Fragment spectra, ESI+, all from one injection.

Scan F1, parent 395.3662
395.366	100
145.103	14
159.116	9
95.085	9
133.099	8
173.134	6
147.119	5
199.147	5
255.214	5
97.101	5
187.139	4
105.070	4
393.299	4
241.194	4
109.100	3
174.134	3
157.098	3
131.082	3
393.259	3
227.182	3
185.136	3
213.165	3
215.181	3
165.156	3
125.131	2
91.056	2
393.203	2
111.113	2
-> Tentative composition C29H47+. A better scan would help confirm this. RT 7.1 min.

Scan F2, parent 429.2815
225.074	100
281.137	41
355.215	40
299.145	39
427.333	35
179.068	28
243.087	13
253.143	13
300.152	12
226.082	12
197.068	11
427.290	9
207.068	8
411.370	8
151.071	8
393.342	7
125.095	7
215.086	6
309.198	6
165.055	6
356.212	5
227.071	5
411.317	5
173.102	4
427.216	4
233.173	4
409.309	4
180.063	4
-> C23H41O7+; most likely C23H40O7 as [M+H]+. No structure assigned. A better scan would help confirm this. RT 7.1 min.
Fragment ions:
355.215 C19H31O6+
253.143 C14H21O4+
243.087 C11H15O6+
233.173 C12H25O4+
225.074 C11H13O5+
165.055 C9H9O3+
125.095 C8H13O+

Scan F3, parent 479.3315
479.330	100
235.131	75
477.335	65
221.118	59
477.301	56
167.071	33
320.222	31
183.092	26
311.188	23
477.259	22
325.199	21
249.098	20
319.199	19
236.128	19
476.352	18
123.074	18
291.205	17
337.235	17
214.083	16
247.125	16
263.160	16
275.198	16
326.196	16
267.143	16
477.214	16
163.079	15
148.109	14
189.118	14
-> Tentative composition C26H48NaO6+. A better scan would help confirm this. RT 7.1 min.

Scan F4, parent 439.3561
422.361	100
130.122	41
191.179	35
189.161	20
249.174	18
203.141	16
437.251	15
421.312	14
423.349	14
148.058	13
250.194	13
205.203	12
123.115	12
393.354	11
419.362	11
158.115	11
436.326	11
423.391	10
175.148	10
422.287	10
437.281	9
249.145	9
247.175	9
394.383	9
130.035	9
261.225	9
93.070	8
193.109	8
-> Tentative composition C30H47O2+. A better scan would help confirm this. Some main peaks are unassigned, so the spectrum may be mixed. RT 7.2 min.

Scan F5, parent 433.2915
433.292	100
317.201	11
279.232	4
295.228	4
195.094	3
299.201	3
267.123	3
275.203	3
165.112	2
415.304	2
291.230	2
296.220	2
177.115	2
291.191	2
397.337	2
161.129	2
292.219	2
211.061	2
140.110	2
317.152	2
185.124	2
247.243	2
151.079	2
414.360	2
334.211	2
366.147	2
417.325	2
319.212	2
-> Tentative composition C24H42NaO5+. This ion alone may not settle the call. RT 7.2 min.

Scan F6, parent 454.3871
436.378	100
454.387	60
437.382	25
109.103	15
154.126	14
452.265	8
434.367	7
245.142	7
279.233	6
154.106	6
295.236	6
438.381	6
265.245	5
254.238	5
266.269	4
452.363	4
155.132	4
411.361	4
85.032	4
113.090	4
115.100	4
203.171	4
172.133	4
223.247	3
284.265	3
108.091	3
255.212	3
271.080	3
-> Tentative composition C27H52NO4+. RT 7.2 min.
Fragment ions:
454.387 C27H52NO4+ (precursor)
436.378 C27H50NO3+
279.233 C18H31O2+
109.103 C8H13+

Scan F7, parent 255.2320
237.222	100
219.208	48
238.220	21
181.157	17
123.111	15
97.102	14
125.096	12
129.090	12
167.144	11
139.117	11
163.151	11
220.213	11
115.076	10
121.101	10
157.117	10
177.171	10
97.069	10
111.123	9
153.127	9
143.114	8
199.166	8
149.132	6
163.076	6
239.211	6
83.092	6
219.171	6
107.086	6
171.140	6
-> C16H31O2+; most likely C16H30O2 as [M+H]+. No structure assigned. RT 7.2 min.
Fragment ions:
237.222 C16H29O+
171.140 C10H19O2+
167.144 C11H19O+
153.127 C10H17O+
129.090 C7H13O2+
125.096 C8H13O+
121.101 C9H13+
115.076 C6H11O2+
107.086 C8H11+
97.102 C7H13+
Candidates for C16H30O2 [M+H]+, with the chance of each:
5-Dodecyldihydro-2(3H)-furanone, CCCCCCCCCCCCC1CCC(=O)O1 0.15
other 0.85

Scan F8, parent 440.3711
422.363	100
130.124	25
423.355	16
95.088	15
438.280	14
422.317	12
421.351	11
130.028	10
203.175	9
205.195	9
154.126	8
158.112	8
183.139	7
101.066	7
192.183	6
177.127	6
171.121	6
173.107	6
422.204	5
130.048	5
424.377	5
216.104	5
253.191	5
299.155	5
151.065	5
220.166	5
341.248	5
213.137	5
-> Tentative composition C26H50NO4+. RT 7.2 min.
Fragment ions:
422.363 C26H48NO3+
205.195 C15H25+
183.139 C11H19O2+
177.127 C12H17O+
130.124 C7H16NO+

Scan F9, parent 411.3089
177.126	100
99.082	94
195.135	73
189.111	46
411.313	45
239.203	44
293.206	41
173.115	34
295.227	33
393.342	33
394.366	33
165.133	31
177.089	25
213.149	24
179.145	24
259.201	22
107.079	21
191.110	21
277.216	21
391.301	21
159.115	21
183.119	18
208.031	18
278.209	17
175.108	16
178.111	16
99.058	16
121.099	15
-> Tentative composition C24H43O5+. Some main peaks are unassigned, so the spectrum may be mixed. RT 7.2 min.

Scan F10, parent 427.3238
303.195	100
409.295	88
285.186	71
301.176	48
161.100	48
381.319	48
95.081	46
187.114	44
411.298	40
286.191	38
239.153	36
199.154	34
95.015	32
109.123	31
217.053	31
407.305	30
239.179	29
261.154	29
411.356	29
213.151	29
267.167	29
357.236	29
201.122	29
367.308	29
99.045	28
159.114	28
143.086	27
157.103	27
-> Tentative composition C28H43O3+. A better scan would help confirm this. RT 7.2 min.

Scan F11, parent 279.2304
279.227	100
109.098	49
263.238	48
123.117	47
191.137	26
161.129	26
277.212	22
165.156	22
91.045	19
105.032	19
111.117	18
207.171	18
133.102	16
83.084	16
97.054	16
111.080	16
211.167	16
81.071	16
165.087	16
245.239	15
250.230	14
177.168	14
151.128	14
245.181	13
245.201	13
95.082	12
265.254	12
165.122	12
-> Mass differences fit C5H8 to 211.167. By mass alone: 133.102 C10H13+, 123.117 C9H15+, 111.117 C8H15+, 83.084 C6H11+, 81.071 C6H9+. RT 7.3 min.

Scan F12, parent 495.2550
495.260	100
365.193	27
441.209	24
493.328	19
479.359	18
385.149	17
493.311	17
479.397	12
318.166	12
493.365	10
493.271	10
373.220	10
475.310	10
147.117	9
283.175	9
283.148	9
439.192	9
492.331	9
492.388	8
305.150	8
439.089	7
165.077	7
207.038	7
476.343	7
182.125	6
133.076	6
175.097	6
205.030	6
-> Mass differences fit C4H8 to 439.192. By mass alone: 147.117 C11H15+. RT 7.3 min.

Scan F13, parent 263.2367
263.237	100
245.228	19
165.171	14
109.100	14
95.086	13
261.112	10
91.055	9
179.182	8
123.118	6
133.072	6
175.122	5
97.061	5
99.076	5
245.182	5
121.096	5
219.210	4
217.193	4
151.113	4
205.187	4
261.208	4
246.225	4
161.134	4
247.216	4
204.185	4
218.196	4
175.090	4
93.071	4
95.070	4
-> Tentative composition C18H31O+. RT 7.3 min.

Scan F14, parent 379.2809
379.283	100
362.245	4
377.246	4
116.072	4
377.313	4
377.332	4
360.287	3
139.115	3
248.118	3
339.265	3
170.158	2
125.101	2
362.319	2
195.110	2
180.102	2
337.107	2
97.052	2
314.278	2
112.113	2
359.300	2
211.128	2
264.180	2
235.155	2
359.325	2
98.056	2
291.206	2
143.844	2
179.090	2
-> Tentative composition C21H40NaO4+. This ion alone may not settle the call. RT 7.3 min.

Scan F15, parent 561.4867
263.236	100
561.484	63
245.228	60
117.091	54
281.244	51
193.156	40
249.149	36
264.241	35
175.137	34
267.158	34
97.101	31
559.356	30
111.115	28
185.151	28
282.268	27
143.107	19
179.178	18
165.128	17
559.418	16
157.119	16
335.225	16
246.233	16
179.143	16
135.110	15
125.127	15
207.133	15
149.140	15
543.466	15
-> Tentative composition C36H65O4+. RT 7.3 min.

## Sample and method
Source: Homo sapiens
Mass spectrometer: maXis
Sample: material: skin swab; method: reverse phase C18, positive ESI, maXis II; treatment: decomposition of donor body outdoors; clinical group: deceased; extract: 80% methanol
Study: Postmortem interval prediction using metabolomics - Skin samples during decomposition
